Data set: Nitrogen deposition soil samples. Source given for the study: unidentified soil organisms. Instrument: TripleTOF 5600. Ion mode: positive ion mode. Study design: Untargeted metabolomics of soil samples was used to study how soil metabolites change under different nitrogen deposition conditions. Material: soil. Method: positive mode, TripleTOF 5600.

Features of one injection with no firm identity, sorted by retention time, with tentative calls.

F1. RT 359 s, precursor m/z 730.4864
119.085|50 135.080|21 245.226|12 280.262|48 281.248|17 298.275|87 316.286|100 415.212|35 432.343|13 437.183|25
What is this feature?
Tentative formulas, best first: C42H68NO9+ (score 0.21, explains 91%).

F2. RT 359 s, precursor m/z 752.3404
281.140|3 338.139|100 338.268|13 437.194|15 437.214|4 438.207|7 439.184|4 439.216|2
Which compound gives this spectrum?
Tentative formulas, best first: C44H50NO10+ (score 0.08, explains 97%).

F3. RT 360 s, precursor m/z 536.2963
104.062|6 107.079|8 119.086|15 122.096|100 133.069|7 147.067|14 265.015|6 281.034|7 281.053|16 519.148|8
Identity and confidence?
Tentative composition C30H43NNaO6+. This ion alone may not settle the call.
Assigned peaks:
119.086 = C9H11+
122.096 = C8H12N+
147.067 = C6H11O4+

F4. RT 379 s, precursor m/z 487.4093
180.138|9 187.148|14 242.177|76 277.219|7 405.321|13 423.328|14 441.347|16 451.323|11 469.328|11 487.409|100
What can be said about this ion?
Tentative formulas, best first: C27H55N2O5+ (score 0.23, explains 63%).

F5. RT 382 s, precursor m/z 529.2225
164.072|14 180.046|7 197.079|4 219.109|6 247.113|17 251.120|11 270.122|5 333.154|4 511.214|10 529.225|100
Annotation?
Neutral losses: H2O to 511.214. Tentative formulas, best first: C20H37N2O14+ (score 0.42, explains 96%); C24H37N2O9S+ (score 0.10, explains 96%).

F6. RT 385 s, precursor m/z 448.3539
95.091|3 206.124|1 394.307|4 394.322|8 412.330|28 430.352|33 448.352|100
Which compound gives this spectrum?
Neutral losses: 2 H2O to 412.330, 3 H2O to 394.322.

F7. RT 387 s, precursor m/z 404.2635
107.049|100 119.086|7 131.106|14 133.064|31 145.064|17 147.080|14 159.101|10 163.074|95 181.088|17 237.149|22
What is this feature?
Likely formula C20H34O7 ([M+NH4]+, ion C20H38NO7+).
Assigned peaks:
107.049 = C7H7O+
119.086 = C9H11+
131.106 = C7H15O2+
133.064 = C9H9O+
145.064 = C10H9O+
147.080 = C10H11O+
159.101 = C8H15O3+
181.088 = C10H13O3+

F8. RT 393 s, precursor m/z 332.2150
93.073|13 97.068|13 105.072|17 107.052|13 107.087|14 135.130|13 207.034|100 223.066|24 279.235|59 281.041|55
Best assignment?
Fragments with one fitting formula: 107.087 C8H11+.

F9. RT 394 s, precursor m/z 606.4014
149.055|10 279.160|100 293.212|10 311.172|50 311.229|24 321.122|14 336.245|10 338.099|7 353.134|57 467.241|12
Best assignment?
Unassigned.

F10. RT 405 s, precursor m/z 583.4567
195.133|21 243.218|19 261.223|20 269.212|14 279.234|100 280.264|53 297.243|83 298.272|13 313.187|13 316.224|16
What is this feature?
Unassigned.

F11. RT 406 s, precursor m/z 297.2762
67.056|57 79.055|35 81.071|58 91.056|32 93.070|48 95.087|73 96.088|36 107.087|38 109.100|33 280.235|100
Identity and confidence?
Fragments with one fitting formula: 95.087 C7H11+, 81.071 C6H9+, 79.055 C6H7+, 67.056 C5H7+.

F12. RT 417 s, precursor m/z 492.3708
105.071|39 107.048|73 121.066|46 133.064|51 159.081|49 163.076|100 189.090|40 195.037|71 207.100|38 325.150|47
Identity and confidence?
No confident match or formula.

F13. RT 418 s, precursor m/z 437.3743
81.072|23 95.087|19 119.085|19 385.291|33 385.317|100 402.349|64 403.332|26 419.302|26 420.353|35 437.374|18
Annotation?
Fragments with one fitting formula: 95.087 C7H11+.

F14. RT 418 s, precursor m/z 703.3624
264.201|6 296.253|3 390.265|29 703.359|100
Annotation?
Likely formula C40H56O8 ([M+K]+, ion C40H56KO8+). This ion alone may not settle the call.

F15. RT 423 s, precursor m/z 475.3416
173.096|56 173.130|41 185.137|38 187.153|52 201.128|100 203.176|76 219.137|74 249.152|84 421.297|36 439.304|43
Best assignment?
Tentative composition C29H47O5+.
Assigned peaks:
173.096 = C12H13O+
201.128 = C14H17O+
219.137 = C14H19O2+
421.297 = C25H41O5+ (C4H6 lost)

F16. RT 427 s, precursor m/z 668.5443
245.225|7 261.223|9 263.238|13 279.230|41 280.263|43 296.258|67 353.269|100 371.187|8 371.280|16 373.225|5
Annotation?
Tentative formulas, best first: C39H74NO7+ (score 0.52, explains 84%). The first would be C39H73NO7 as [M+H]+. If C39H74NO7+: fragment formulas: 373.225 C19H33O7+, 371.280 C21H39O5+, 353.269 C21H37O4+, 296.258 C18H34NO2+, 280.263 C18H34NO+, 279.230 C18H31O2+, 263.238 C18H31O+, 261.223 C18H29O+, 245.225 C18H29+.

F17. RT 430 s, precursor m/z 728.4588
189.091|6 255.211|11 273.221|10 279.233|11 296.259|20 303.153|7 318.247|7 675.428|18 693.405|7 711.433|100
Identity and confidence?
Neutral losses: NH3 to 711.433. Tentative formulas, best first: C48H59FN3O2+ (score 0.45, explains 96%).

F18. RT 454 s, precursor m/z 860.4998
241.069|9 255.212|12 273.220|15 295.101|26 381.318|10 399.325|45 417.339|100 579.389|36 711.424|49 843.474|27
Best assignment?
Likely formula C43H70O16 ([M+NH4]+, ion C43H74NO16+).
Ranked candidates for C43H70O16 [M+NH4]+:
CC1CCC2(OC1)OC1CC3C4CCC5CC(OC6OC(COC7OCC(O)C(O)C7O)C(OC7OCC(O)C(O)C7O)C(O)C6O)CCC5(C)C4CCC3(C)C1C2C: 0.30
not listed: 0.70
Assigned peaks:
241.069 = C11H13O6+
255.212 = C19H27+
273.220 = C19H29O+
295.101 = C11H19O9+
381.318 = C27H41O+
399.325 = C27H43O2+
417.339 = C27H45O3+
579.389 = C33H55O8+
711.424 = C34H63O15+
843.474 = C43H71O16+ (NH3 lost)

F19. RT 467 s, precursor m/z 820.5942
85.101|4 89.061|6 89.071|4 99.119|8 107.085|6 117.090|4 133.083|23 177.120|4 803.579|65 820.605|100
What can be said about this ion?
Fragments with one fitting formula: 99.119 C7H15+, 89.071 C3H9N2O+, 89.061 C4H9O2+, 85.101 C6H13+.

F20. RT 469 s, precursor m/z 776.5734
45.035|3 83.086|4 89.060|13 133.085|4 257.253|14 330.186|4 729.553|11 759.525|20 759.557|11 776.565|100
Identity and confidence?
Tentative composition C38H82NO14+.

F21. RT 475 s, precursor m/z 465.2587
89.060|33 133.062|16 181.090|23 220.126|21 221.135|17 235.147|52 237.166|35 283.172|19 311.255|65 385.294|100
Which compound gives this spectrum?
Tentative composition C22H42O8P+. This ion alone may not settle the call.
Assigned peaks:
89.060 = C4H9O2+
221.135 = C17H17+
237.166 = C18H21+
283.172 = C19H23O2+
385.294 = C22H41O5+ (HPO3 lost)

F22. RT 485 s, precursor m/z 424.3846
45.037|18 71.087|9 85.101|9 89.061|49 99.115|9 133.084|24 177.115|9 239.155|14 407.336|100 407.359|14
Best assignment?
Neutral losses: NH3 to 407.359. Fragments with one fitting formula: 99.115 C7H15+, 89.061 C4H9O2+, 85.101 C6H13+, 71.087 C5H11+. Commonly read as 89.061 (polyethylene glycol unit), though other structures fit.

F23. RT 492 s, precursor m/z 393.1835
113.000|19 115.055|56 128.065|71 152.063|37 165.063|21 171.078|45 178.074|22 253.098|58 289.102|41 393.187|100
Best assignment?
Fragments with one fitting formula: 115.055 C9H7+. Tentative formulas, best first: C20H29N2O4S+ (score 0.19, explains 87%).

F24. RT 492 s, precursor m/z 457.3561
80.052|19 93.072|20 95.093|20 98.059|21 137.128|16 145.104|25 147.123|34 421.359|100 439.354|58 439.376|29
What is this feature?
Fragments with one fitting formula: 147.123 C5H15N4O+.

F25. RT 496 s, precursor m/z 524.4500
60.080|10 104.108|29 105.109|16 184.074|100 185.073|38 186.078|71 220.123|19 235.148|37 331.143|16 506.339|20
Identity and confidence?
Fragments with one fitting formula: 104.108 C5H14NO+, 60.080 C3H10N+. Commonly read as 104.108 (choline), though other structures fit.

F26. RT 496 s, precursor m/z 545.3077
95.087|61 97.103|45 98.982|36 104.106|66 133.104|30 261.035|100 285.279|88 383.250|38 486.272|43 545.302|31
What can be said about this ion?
Fragments with one fitting formula: 104.106 C5H14NO+, 95.087 C7H11+. Commonly read as 104.106 (choline), though other structures fit.

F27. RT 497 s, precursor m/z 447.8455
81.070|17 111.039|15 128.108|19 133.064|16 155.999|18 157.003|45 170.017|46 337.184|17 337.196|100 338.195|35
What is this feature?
Fragments with one fitting formula: 81.070 C6H9+.

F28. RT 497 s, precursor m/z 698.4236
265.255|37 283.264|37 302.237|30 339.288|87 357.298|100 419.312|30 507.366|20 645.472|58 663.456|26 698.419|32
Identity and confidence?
Unknown.

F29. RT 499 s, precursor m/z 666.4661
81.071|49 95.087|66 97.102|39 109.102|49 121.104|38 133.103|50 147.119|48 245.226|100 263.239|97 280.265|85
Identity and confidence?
Fragments with one fitting formula: 109.102 C8H13+, 97.102 C7H13+, 95.087 C7H11+, 81.071 C6H9+.

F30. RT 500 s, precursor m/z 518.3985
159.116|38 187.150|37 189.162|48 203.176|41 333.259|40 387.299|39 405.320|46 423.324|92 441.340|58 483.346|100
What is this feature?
Unassigned.

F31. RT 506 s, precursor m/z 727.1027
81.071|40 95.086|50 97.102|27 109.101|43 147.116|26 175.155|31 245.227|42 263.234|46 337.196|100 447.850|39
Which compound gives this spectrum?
Fragments with one fitting formula: 97.102 C7H13+, 95.086 C7H11+, 81.071 C6H9+.

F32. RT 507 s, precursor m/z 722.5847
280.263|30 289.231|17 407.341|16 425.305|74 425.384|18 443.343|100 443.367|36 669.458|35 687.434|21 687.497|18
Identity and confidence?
Tentative formulas, best first: C43H81NO5P+ (score 0.09, explains 69%).

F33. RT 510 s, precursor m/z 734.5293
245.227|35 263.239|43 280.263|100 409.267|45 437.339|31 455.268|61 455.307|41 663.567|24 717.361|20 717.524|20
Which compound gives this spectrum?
Unassigned.

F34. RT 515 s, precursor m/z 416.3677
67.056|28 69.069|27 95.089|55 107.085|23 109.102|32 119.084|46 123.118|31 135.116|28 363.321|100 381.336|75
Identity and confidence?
Fragments with one fitting formula: 123.118 C9H15+, 109.102 C8H13+, 69.069 C5H9+, 67.056 C5H7+.
